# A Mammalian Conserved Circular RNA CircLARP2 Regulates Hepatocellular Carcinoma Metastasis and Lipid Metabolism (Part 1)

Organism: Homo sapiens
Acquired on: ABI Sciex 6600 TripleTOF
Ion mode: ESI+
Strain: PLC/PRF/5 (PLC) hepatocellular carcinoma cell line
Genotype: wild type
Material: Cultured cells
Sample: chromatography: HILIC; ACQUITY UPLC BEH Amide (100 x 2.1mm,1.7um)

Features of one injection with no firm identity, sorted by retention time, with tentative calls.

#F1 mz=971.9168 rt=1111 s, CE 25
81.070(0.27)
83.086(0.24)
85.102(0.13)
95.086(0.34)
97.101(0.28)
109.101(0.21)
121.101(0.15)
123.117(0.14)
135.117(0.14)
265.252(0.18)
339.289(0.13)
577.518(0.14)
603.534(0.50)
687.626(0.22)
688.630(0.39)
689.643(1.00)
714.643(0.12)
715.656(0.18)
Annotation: Best ion formula, uncertain: C63H120NO5+.

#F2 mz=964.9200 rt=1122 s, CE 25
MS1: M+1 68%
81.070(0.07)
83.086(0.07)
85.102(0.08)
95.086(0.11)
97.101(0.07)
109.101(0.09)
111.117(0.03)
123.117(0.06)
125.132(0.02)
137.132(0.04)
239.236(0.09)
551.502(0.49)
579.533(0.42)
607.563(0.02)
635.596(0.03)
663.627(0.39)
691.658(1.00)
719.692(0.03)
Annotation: Composition C61H122NO6+; not identified further.

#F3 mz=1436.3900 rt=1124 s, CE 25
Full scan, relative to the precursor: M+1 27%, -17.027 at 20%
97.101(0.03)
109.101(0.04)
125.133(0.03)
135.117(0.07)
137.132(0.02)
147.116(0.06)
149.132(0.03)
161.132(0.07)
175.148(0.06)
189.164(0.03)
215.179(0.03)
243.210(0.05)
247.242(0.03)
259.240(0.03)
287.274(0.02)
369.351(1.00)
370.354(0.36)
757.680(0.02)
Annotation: By mass alone: 147.116 C11H15+, 135.117 C10H15+. No confident formula. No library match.
